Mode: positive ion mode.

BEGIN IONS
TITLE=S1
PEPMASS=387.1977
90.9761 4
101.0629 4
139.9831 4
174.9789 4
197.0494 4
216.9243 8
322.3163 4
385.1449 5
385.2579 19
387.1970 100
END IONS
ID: No annotation. Retention 13.9 min.

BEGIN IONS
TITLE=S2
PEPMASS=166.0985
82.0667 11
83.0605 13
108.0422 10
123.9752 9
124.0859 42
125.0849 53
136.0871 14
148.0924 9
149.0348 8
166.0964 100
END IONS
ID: Neutral losses: CH2O to 136.0871. Small ions: 83.0605 C4H7N2+. Retention 14.5 min.

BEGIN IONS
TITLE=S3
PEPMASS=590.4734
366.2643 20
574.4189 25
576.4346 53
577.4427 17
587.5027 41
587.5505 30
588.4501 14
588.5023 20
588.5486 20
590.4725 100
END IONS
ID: Ion formula C34H65NNaO5+; adduct and structure open. This ion alone may not settle the call. Much of the strong signal is not assigned to this ion. Retention 13.6 min.

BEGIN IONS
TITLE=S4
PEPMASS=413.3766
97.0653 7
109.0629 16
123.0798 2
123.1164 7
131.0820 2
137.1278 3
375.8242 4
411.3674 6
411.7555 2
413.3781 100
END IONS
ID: Ion formula C29H49O+; adduct and structure open. Retention 13.5 min.

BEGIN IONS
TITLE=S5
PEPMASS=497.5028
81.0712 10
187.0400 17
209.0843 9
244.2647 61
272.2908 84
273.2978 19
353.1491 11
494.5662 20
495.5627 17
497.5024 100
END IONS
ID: Unassigned. Retention 13.5 min.

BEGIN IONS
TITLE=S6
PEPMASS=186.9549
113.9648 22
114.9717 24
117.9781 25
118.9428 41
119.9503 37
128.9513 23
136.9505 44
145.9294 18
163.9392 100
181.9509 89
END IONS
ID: Likely inorganic or metal-containing ion. Retention 15.0 min.

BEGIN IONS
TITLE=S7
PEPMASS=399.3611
83.0826 2
97.0648 11 C6H9O+
97.1008 2 C7H13+
109.0645 17 C7H9O+
110.0669 2
123.0827 3
177.1272 2 C12H17O+
255.2052 3
381.3536 3
399.3618 100 precursor
END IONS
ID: Ion C28H47O+, likely [M+H]+ of C28H46O; structure open. Likely class: Steroids and steroid derivatives. Retention 13.2 min.
Chance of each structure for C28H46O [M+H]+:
- CCC(C)CCCC(C)C1CCC2C3CCC4=CC(=O)CCC4(C)C3CCC12C: 0.29
- campest-4-en-3-one, CC(C)C(C)CCC(C)C1CCC2C3CCC4=CC(=O)CCC4(C)C3CCC12C: 0.06
- CC(C)CCCC(C)C1CCC2C3C(C)CC4=CC(=O)CCC4(C)C3CCC12C: 0.05
- CCC(CCCC(C)C)C1CCC2C3CCC4=CC(=O)CCC4(C)C3CCC12C: 0.05
- something else: 0.55

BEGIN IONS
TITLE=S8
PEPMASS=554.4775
76.0390 48 C2H6NO2+
95.0847 12 C7H11+
219.2125 26
237.2193 37 C16H29O+
312.2521 100 C18H34NO3+
313.2559 21
330.2617 57 C18H36NO4+
331.2634 12
513.3801 11
554.4762 43 precursor
END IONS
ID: [M+H]+ of C33H63NO5; a weak lead is CC(C)CCCCCCCCCCCC(=O)OC(CCCCCCCCCCC(C)C)CC(=O)NCC(=O)O or something close to it. Likely class: Carboxylic acids and derivatives. Retention 13.3 min.
Chance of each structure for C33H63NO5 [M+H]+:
- Topostin B-553, CCCCCCCCCCCCCC(CC(=O)NCC(=O)O)OC(=O)CCCCCCCCCCCC(C)C: 0.17
- CC(C)CCCCCCCCCCCC(=O)OC(CCCCCCCCCCC(C)C)CC(=O)NCC(=O)O: 0.14
- something else: 0.69

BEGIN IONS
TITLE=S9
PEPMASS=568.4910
76.0396 16 C2H6NO2+
251.2326 21
282.2776 37 C18H36NO+
310.3148 23
326.2672 100 C19H36NO3+
327.2729 24
344.2767 35 C19H38NO4+
565.4395 16
565.5679 20
568.4938 35 precursor
END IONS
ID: Ion C34H66NO5+, likely [M+H]+ of C34H65NO5; structure open. This scan alone may not settle the call. Retention 13.6 min.
Chance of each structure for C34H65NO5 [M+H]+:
- 2-(9-dodecanoyloxyicosanoylamino)acetic acid, CCCCCCCCCCCC(=O)OC(CCCCCCCCCCC)CCCCCCCC(=O)NCC(=O)O: 0.06
- 2-(8-hexadecanoyloxyhexadecanoylamino)acetic acid, CCCCCCCCCCCCCCCC(=O)OC(CCCCCCCC)CCCCCCC(=O)NCC(=O)O: 0.06
- 2-(9-tridecanoyloxynonadecanoylamino)acetic acid, CCCCCCCCCCCCC(=O)OC(CCCCCCCCCC)CCCCCCCC(=O)NCC(=O)O: 0.06
- 2-(7-icosanoyloxydodecanoylamino)acetic acid, CCCCCCCCCCCCCCCCCCCC(=O)OC(CCCCC)CCCCCC(=O)NCC(=O)O: 0.06
- 2-(9-undecanoyloxyhenicosanoylamino)acetic acid, CCCCCCCCCCCCC(CCCCCCCC(=O)NCC(=O)O)OC(=O)CCCCCCCCCC: 0.04
- something else: 0.72

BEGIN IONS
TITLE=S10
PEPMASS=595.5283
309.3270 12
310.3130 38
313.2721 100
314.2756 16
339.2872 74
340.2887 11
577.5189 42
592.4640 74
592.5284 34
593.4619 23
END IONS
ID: Best ion formula, uncertain: C37H71O5+. Retention 13.3 min.

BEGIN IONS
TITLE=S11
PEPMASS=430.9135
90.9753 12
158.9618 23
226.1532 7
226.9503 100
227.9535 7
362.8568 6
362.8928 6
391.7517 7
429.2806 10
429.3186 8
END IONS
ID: Likely inorganic or metal-containing ion. Retention 14.6 min.

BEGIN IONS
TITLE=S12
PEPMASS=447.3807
135.0798 19 C9H11O+
137.0979 5
149.0964 5 C10H13O+
163.0748 23 C10H11O2+
165.0912 55 C10H13O2+
187.0340 6
429.3719 35 C29H49O2+
445.2376 44
445.3153 7
447.3831 100 precursor
END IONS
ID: Ion C29H51O3+, likely [M+H]+ of C29H50O3; structure open. Likely class: Prenol lipids. Retention 13.1 min.
Chance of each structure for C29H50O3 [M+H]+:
- Tocopherylquinone, CC1=C(C)C(=O)C(CCC(C)(O)CCCC(C)CCCC(C)CCCC(C)C)=C(C)C1=O: 0.49
- CC1=C(C)C2(O)OC(C)(CCCC(C)CCCC(C)CCCC(C)C)CCC2=C(C)C1=O: 0.08
- Cc1c(O)c(C)c2c(c1CO)OC(C)(CCCC(C)CCCC(C)CCCC(C)C)CC2: 0.07
- CC1=C(C)C(=O)C2(CCC(C)CCCC(C)CCCC(C)CCCC(C)C)OC2(C)C1=O: 0.04
- CC1=C(C)C2=C(CCC(C)(CCCC(C)CCCC(C)CCCC(C)C)O2)C(C)(O)C1=O: 0.03
- something else: 0.29

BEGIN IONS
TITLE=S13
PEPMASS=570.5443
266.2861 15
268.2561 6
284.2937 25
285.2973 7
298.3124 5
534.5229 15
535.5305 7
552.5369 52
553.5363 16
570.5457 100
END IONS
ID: Best ion formula, uncertain: C35H72NO4+. This scan alone may not settle the call. Retention 13.3 min.

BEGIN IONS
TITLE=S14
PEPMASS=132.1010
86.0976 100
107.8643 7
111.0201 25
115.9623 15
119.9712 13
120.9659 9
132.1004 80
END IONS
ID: Ion formula C6H14NO2+; adduct and structure open. This scan alone may not settle the call. Retention 13.2 min.

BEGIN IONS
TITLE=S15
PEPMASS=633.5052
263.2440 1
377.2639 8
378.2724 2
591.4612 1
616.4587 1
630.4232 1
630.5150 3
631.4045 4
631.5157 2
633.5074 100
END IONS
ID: Best ion formula, uncertain: C39H69O6+. Retention 13.9 min.

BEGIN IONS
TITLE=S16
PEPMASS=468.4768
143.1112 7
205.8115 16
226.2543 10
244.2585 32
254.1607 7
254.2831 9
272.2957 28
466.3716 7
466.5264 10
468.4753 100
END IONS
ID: Best ion formula, uncertain: C30H62NO2+. This scan alone may not settle the call. Retention 13.7 min.

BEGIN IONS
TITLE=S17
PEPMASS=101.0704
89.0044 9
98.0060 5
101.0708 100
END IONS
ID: Best ion formula, uncertain: C4H9N2O+. This scan alone may not settle the call. Retention 13.6 min.

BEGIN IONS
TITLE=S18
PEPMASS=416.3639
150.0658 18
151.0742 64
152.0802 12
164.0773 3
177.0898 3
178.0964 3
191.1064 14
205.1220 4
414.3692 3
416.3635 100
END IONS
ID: Tentative formulas, best first: C24H51NO2P+ (score 0.11, explains 52%). Retention 13.0 min.

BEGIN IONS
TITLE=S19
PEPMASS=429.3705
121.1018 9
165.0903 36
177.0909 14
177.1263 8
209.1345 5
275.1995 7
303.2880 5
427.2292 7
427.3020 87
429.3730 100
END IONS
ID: Best ion formula, uncertain: C29H49O2+. This scan alone may not settle the call. Retention 13.6 min.

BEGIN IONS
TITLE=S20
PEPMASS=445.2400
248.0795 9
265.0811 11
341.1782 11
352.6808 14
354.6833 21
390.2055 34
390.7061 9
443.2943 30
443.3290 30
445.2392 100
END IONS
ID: No confident match or formula. Retention 14.4 min.

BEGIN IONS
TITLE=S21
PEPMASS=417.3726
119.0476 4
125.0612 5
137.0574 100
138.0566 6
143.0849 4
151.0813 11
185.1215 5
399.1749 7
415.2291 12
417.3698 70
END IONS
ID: Best ion formula, uncertain: C28H49O2+. Much of the strong signal is not assigned to this ion. Retention 13.4 min.

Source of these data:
Organism: Mus musculus
Acquired on: maXis
This injection: material: feces
Study: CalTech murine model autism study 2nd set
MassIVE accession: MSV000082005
